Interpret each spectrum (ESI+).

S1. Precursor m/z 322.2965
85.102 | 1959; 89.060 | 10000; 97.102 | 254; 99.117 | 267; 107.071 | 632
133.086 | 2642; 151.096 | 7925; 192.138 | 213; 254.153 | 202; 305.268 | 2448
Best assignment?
Tentatively 2-[2-(2-undecoxyethoxy)ethoxy]ethanol, CCCCCCCCCCCOCCOCCOCCO or a related isomer (C17H36O4, [M+NH4]+). Class: Organooxygen compounds. Confidence 0.69. Retention 6.9 min.
Peak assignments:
- 305.268 C17H37O4+ loss of NH3
- 151.096 C6H15O4+ loss of C11H25N
- 107.071 C4H11O3+
- 85.102 C6H13+
Ranked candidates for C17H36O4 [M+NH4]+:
- 0.69 2-[2-(2-undecoxyethoxy)ethoxy]ethanol, CCCCCCCCCCCOCCOCCOCCO
- 0.07 2-[2-[2-(9-methyldecoxy)ethoxy]ethoxy]ethanol, CC(C)CCCCCCCCOCCOCCOCCO
- 0.24 something else

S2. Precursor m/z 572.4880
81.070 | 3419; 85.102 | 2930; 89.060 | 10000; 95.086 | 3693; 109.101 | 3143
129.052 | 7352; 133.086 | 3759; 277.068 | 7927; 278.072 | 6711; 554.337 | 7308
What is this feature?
Best ion formula, uncertain: C33H66NO6+. Retention 7.2 min.

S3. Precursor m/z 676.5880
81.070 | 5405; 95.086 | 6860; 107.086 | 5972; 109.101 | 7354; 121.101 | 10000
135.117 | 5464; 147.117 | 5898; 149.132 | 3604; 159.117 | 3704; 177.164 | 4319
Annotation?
Best ion formula, uncertain: C42H78NO5+. Confidence 0.69. Retention 7.2 min.
Peak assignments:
- 177.164 C13H21+
- 159.117 C12H15+
- 149.132 C11H17+
- 147.117 C11H15+
- 135.117 C10H15+
- 121.101 C9H13+
- 109.101 C8H13+
- 107.086 C8H11+
- 95.086 C7H11+
- 81.070 C6H9+

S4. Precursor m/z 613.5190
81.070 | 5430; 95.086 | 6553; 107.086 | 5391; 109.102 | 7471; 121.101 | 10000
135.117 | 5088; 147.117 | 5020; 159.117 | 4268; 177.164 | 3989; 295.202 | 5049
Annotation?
Tentative formulas, best first: C40H69O4+ (score 0.79, explains 90%). If right, neutral C40H68O4, [M+H]+. Under C40H69O4+: main product ions: 177.164 C13H21+, 159.117 C12H15+, 147.117 C11H15+, 135.117 C10H15+, 121.101 C9H13+, 109.102 C8H13+, 107.086 C8H11+, 95.086 C7H11+, 81.070 C6H9+. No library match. Retention 7.2 min.

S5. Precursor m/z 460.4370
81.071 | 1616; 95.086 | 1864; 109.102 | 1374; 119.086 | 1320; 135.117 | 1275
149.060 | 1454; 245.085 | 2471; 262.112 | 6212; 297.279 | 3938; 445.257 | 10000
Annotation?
Small ions: 135.117 C10H15+, 119.086 C9H11+, 109.102 C8H13+, 95.086 C7H11+, 81.071 C6H9+. No confident formula. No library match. Retention 7.2 min.

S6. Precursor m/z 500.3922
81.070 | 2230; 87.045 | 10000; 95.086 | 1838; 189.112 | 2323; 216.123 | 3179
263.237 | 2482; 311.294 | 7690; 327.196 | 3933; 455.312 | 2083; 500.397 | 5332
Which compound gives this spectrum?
Small ions: 95.086 C7H11+, 87.045 C4H7O2+, 81.070 C6H9+. No confident formula. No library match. Retention 7.4 min.

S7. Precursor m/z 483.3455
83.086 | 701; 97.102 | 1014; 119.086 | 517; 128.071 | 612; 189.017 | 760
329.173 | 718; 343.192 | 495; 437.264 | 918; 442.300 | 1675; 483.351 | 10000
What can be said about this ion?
Small ions: 128.071 C6H10NO2+, 119.086 C9H11+, 97.102 C7H13+, 83.086 C6H11+. No confident formula. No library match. Retention 7.4 min.

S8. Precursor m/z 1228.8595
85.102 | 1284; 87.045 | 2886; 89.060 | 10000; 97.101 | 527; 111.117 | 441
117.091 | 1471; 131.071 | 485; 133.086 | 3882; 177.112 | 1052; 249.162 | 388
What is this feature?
Small ions: 117.091 C6H13O2+, 97.101 C7H13+, 89.060 C4H9O2+, 87.045 C4H7O2+, 85.102 C6H13+. No confident formula. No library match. Retention 7.5 min.

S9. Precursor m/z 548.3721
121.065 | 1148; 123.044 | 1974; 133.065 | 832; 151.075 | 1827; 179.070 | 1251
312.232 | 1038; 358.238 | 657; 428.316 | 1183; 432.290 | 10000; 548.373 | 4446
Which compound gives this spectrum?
Small ions: 123.044 C7H7O2+, 121.065 C8H9O+. Tentative formulas, best first: C35H50NO4+ (score 0.50, explains 100%). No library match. Retention 7.7 min.

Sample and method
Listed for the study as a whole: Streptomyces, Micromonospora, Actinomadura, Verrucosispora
Mass spectrometer: Q Exactive
Preparation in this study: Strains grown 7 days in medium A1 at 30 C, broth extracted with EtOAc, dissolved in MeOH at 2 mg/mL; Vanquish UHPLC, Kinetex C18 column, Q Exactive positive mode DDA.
This injection: extract: ethyl acetate; method: Q Exactive, C18, positive mode; strain: PTE-029; medium: medium A1; time: 7 days; material: bacterial culture crude extract
Data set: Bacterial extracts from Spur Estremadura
